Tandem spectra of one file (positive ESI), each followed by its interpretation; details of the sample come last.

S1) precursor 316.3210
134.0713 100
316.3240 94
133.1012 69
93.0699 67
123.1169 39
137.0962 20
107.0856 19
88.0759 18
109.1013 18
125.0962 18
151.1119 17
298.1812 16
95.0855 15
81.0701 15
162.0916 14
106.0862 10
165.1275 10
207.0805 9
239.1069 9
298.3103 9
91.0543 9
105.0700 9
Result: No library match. No formula scored well. Fragments with one fitting formula: 109.1013 C8H13+, 107.0856 C8H11+, 95.0855 C7H11+, 93.0699 C7H9+, 88.0759 C4H10NO+. It comes off at 9.8 min.

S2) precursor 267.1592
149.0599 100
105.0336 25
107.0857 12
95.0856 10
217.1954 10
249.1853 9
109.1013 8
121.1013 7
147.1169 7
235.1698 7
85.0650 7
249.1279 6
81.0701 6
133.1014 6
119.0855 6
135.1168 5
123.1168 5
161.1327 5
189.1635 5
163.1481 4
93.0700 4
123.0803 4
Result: C15H23O4+; most likely C15H22O4 as [M+H]+. No structure assigned. Likely class: Benzene and substituted derivatives. Confidence 0.74. It comes off at 10.1 min.
Structure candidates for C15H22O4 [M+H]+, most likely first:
  2-(2-butoxyethoxy)ethyl benzoate, CCCCOCCOCCOC(=O)c1ccccc1 (26%)
  something else (74%)

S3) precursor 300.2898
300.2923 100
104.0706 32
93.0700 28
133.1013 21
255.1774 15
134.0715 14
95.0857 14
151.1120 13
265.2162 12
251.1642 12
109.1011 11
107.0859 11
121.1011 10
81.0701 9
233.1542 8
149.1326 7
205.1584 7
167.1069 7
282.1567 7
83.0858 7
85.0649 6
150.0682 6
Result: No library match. Formula candidates: C18H38NO2+ (63% of fragment height). The first would be C18H37NO2 as [M+H]+. Fragments with one fitting formula: 104.0706 C4H10NO2+, 95.0857 C7H11+, 93.0700 C7H9+, 83.0858 C6H11+, 81.0701 C6H9+. It comes off at 9.9 min.

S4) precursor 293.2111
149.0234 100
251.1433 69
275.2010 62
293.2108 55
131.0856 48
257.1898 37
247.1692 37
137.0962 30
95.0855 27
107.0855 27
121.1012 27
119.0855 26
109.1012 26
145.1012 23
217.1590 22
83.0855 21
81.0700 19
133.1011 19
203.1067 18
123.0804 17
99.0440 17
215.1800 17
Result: C18H29O3+; most likely C18H28O3 as [M+H]+. No structure assigned. Confidence 0.86. It comes off at 10.0 min.

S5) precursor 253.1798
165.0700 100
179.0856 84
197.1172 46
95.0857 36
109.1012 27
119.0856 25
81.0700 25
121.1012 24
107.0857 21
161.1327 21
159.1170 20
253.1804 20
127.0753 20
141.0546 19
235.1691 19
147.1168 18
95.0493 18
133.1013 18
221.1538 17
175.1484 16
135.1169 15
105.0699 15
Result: C15H25O3+; most likely C15H24O3 as [M+H]+. No structure assigned. Confidence 0.92. It comes off at 10.0 min.

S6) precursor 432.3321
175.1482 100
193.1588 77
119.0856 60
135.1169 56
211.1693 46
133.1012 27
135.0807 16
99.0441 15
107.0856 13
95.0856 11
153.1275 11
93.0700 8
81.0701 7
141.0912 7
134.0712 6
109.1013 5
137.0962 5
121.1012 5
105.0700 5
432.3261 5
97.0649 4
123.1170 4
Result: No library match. Formula candidates: C23H46NO6+ (97% of fragment height). Fragments with one fitting formula: 135.1169 C10H15+, 135.0807 C9H11O+, 133.1012 C10H13+, 119.0856 C9H11+, 99.0441 C5H7O2+. It comes off at 10.0 min.

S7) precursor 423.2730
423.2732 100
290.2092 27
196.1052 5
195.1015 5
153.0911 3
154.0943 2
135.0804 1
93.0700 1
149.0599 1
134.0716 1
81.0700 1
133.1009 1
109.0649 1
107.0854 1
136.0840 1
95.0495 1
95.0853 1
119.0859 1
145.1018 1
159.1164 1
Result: Best ion formula, uncertain: C23H36N4NaO2+. This ion alone may not settle the call. Confidence 0.87. It comes off at 9.9 min.

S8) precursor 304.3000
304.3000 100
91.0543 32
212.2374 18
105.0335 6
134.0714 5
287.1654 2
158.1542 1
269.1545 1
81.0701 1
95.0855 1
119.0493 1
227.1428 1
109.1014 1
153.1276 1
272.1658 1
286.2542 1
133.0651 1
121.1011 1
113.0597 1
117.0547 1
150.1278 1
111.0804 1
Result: Composition C21H38N+; not identified further. A better scan would help confirm this. Confidence 0.98. It comes off at 9.9 min.

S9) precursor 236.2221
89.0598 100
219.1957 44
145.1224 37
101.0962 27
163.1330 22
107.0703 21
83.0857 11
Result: [M+NH4]+ of C12H26O3, probably 1-[2-(2-butoxyethoxy)ethoxy]butane, CCCCOCCOCCOCCCC. Confidence 0.80. It comes off at 10.0 min.
Structure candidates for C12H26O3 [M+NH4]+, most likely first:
  1-[2-(2-butoxyethoxy)ethoxy]butane, CCCCOCCOCCOCCCC (80%)
  something else (20%)

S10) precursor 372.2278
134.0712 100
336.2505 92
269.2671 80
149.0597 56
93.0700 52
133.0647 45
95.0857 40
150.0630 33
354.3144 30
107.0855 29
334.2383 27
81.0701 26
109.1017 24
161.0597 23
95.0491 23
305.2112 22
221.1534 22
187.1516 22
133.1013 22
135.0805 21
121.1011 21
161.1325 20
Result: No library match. No formula scored well. Precursor loses HCl to 336.2505. Fragments with one fitting formula: 134.0712 C7H8N3+, 107.0855 C8H11+, 95.0857 C7H11+, 93.0700 C7H9+, 81.0701 C6H9+. It comes off at 9.8 min.

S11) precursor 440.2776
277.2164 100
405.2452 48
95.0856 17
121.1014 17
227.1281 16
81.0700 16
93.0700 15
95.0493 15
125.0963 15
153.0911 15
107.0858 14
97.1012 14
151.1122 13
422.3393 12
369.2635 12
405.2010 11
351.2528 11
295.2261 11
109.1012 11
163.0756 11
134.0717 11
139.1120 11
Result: A weak lead: LPE 15:0, C20H42NO7P, [M+H]+. A better scan would help confirm this. Confidence 0.67. It comes off at 9.8 min.

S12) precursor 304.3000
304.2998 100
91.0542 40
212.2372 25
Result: Benzododecinium, CCCCCCCCCCCC[N+](C)(C)Cc1ccccc1 or a close isomer (C21H38N, [M]+). Likely class: Benzene and substituted derivatives. Confidence 0.97. It comes off at 9.8 min.
Structure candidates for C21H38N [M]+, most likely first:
  Benzododecinium, CCCCCCCCCCCC[N+](C)(C)Cc1ccccc1 (97%)
  something else (3%)

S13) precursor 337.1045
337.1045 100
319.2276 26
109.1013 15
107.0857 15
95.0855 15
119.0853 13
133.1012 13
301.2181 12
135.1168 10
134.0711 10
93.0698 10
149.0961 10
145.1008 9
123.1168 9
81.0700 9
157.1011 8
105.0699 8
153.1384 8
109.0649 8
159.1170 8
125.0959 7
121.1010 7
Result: Best ion formula, uncertain: C18H18NaO5+. Confidence 0.61. It comes off at 10.0 min.

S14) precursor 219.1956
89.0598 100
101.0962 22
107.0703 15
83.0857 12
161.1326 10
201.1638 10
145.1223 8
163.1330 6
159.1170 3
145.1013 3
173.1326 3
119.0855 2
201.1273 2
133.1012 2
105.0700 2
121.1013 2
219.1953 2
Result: [M+H]+ of C12H26O3; a weak lead is 1-[2-(2-butoxyethoxy)ethoxy]butane, CCCCOCCOCCOCCCC or something close to it. Likely class: Organooxygen compounds. Confidence 0.51. It comes off at 10.0 min.

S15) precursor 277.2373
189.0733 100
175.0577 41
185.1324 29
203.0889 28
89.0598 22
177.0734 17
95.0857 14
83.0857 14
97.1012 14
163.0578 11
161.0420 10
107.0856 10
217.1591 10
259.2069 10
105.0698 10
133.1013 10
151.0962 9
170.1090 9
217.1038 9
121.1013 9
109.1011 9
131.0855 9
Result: C15H33O4+; most likely C15H32O4 as [M+H]+. No structure assigned. It comes off at 10.0 min.

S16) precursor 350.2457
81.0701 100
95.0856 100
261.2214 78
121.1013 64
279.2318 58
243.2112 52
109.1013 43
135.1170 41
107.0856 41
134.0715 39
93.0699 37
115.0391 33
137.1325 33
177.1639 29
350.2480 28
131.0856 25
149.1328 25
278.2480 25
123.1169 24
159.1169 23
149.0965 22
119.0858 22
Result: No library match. No formula scored well. Fragments with one fitting formula: 135.1170 C10H15+, 121.1013 C9H13+, 109.1013 C8H13+, 95.0856 C7H11+, 81.0701 C6H9+. It comes off at 9.8 min.

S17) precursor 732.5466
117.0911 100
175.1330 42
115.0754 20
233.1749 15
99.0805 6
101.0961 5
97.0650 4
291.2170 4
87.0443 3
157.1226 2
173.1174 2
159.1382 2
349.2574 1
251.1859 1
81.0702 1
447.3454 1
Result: [M+NH4]+ of C36H74O13, probably PPG (12), CC(O)COC(C)COC(C)COC(C)COC(C)COC(C)COC(C)COC(C)COC(C)COC(C)COC(C)COC(C)CO. Confidence 0.89. It comes off at 9.9 min.
Structure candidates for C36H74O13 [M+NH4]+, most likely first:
  PPG (12), CC(O)COC(C)COC(C)COC(C)COC(C)COC(C)COC(C)COC(C)COC(C)COC(C)COC(C)COC(C)CO (89%)
  something else (11%)

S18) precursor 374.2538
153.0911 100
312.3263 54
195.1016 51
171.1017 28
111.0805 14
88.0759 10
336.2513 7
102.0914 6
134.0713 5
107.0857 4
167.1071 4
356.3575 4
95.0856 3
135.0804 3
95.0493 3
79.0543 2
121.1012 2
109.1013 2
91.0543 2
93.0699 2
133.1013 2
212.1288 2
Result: C19H36NO6+; most likely C19H32O6 as [M+NH4]+. No structure assigned. Confidence 0.87. It comes off at 9.9 min.

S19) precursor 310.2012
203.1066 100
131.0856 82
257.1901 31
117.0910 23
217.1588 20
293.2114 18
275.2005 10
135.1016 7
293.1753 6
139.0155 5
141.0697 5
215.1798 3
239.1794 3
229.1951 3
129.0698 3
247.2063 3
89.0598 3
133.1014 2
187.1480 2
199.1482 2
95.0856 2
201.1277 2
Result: C17H28NO4+; most likely C17H24O4 as [M+NH4]+. No structure assigned. Some main peaks are unassigned, so the spectrum may be mixed. It comes off at 9.9 min.

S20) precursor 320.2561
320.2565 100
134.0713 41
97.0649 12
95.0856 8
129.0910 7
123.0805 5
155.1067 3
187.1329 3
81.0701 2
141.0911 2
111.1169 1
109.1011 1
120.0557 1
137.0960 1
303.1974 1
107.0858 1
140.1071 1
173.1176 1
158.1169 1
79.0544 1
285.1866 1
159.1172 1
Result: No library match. No formula scored well. Fragments with one fitting formula: 155.1067 C9H15O2+, 129.0910 C7H13O2+, 97.0649 C6H9O+, 95.0856 C7H11+, 81.0701 C6H9+. It comes off at 10.1 min.

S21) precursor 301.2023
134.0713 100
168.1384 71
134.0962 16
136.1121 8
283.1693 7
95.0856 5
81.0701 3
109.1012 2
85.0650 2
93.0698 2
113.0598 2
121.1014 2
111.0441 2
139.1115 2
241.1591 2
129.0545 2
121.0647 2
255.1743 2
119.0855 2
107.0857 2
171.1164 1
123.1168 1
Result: Best ion formula, uncertain: C17H25N4O+. Confidence 0.58. It comes off at 10.0 min.
Structure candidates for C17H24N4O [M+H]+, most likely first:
  CNC(C)C1CCC(C(=O)Nc2ccnc3[nH]ccc23)CC1 (in silico) (11%)
  something else (89%)

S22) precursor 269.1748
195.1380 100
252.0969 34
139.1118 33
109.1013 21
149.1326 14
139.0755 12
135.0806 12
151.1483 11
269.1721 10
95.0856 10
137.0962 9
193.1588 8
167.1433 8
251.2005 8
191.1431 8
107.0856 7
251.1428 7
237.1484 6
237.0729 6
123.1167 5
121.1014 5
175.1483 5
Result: C15H25O4+; most likely C15H24O4 as [M+H]+. No structure assigned. Confidence 0.89. It comes off at 9.9 min.

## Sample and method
Source given for the study: environmental samples
Instrument: Q Exactive
This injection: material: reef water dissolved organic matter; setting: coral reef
Study: Moorea2021 Diel PearlJam Recharge
Accession: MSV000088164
